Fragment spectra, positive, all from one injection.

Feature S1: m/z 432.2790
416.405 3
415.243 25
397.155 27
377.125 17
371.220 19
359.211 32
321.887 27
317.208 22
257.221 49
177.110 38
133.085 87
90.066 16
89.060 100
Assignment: The ion is C18H42NO10+. A better scan would help confirm this. Elutes at 4.6 min.

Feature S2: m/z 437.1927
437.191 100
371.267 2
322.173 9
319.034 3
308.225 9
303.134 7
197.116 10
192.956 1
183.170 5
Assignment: Best ion formula, uncertain: C24H30NaO6+. Elutes at 4.7 min.

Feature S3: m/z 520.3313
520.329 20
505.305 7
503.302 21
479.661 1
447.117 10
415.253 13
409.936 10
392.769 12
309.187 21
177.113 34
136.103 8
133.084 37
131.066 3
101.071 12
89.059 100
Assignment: [M+NH4]+ of C22H46O12, probably undecaethylene glycol, OCCOCCOCCOCCOCCOCCOCCOCCOCCOCCOCCO. A better scan would help confirm this. Estimated probability 0.77. Elutes at 4.6 min.
Peak assignments: 520.329: precursor | 415.253: C18H39O10+ | 177.113: C8H17O4+ | 89.059: C4H9O2+
Candidates for C22H46O12 [M+NH4]+, with the chance of each: 0.77 undecaethylene glycol, OCCOCCOCCOCCOCCOCCOCCOCCOCCOCCOCCO | 0.23 other

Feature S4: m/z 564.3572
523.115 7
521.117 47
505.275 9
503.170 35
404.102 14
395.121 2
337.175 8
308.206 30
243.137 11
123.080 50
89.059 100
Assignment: Best ion formula, uncertain: C24H54NO13+. Estimated probability 0.69. Elutes at 4.7 min.
Peak assignments: 308.206: C14H30NO6+ | 243.137: C16H19O2+ | 123.080: C8H11O+ | 89.059: C4H9O2+

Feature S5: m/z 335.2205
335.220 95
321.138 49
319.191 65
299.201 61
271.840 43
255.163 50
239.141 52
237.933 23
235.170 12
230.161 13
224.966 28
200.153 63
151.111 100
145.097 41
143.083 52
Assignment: Best ion formula, uncertain: C20H31O4+. Elutes at 4.7 min.

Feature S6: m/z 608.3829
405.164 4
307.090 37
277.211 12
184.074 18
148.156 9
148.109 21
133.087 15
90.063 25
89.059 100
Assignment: Best ion formula, uncertain: C26H58NO14+. Estimated probability 0.75. Elutes at 4.6 min.
Peak assignments: 307.090: C11H17NO9+• | 184.074: C9H12O4+• | 89.059: C4H9O2+

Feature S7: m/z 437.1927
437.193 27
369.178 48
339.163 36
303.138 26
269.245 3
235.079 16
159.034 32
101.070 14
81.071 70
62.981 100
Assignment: Best ion formula, uncertain: C24H30NaO6+. A better scan would help confirm this. Much of the strong signal is not assigned to this ion. Elutes at 4.7 min.

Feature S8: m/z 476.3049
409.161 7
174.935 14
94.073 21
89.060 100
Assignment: [M+NH4]+ of C20H42O11; best candidate, uncertain: decaethylene glycol, OCCOCCOCCOCCOCCOCCOCCOCCOCCOCCO. Estimated probability 0.65. Elutes at 4.6 min.
Peak assignments: 89.060: C4H9O2+
Candidates for C20H42O11 [M+NH4]+, with the chance of each: 0.65 decaethylene glycol, OCCOCCOCCOCCOCCOCCOCCOCCOCCOCCO | 0.35 other

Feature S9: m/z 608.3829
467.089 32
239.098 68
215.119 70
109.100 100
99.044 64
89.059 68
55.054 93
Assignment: Best ion formula, uncertain: C26H58NO14+. A better scan would help confirm this. Elutes at 4.6 min.

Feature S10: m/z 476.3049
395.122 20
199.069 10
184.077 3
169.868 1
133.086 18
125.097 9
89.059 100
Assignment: [M+NH4]+ of C20H42O11, probably decaethylene glycol, OCCOCCOCCOCCOCCOCCOCCOCCOCCOCCO. Class: Organooxygen compounds. Estimated probability 0.83. Elutes at 4.6 min.
Peak assignments: 133.086: C6H13O3+ | 125.097: C8H13O+ | 89.059: C4H9O2+
Candidates for C20H42O11 [M+NH4]+, with the chance of each: 0.83 decaethylene glycol, OCCOCCOCCOCCOCCOCCOCCOCCOCCOCCO | 0.17 other

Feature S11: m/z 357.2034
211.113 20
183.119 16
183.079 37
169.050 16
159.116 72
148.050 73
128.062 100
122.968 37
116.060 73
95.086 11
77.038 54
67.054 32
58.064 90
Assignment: Best ion formula, uncertain: C20H30NaO4+. A better scan would help confirm this. Estimated probability 0.75. Elutes at 4.7 min.
Peak assignments: 183.079: C11H12NaO+ | 169.050: C8H9O4+ | 159.116: C12H15+ | 128.062: C10H8+• | 95.086: C7H11+ | 77.038: C6H5+ | 67.054: C5H7+

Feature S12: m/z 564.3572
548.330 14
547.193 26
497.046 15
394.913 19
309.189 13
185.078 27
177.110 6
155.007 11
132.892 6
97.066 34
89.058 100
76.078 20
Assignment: The ion is C24H54NO13+. A better scan would help confirm this. Elutes at 4.7 min.

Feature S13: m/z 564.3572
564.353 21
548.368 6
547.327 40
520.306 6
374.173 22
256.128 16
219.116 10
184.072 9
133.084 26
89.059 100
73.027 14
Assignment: [M+NH4]+ of C24H50O13, probably dodecaethylene glycol, OCCOCCOCCOCCOCCOCCOCCOCCOCCOCCOCCOCCO. Elutes at 4.6 min.

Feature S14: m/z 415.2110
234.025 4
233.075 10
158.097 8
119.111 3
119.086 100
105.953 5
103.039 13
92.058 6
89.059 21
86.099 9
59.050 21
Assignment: Best ion formula, uncertain: C24H31O6+. Estimated probability 0.89. Elutes at 4.7 min.
Peak assignments: 119.086: C9H11+ | 103.039: C4H7O3+
Candidates, with the chance of each: 0.30 Schizandrin, COc1cc2c(c(OC)c1OC)-c1c(cc(OC)c(OC)c1OC)CC(C)(O)C(C)C2 as [M+H-H2O]+ | 0.10 Dimethyldibenzylidene sorbitol, Cc1ccc(C2OC3COC(c4ccc(C)c(C)c4)OC3C(C(O)CO)O2)cc1C as [M+H]+ | 0.04 CCc1ccc(C2OC3COC(c4ccc(CC)cc4)OC3C(C(O)CO)O2)cc1 as [M+H]+ | 0.56 other

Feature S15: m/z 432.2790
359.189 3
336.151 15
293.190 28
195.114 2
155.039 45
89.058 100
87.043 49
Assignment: The ion is C18H42NO10+. A better scan would help confirm this. Elutes at 4.6 min.

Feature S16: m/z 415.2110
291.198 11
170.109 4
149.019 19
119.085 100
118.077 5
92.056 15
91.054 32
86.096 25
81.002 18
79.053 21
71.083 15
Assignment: Low-mass fragments fit 119.085 C9H11+, 91.054 C7H7+, 86.096 C5H12N+. Commonly read as 91.054 (benzyl or tropylium), 86.096 (leucine or isoleucine immonium), though other structures fit. Elutes at 4.7 min.

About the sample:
Organism or sample type: Tolypocladium inflatum
MS platform: 6545 Q-TOF LC/MS
Preparation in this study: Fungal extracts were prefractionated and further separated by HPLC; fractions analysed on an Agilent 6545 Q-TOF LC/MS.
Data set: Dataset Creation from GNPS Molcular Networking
